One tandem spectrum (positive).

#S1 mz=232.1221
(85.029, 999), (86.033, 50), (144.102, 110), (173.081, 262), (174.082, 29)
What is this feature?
Formula candidates: C10H18NO5+ (score 0.11, explains 81%). Retention time: 5.7 min.
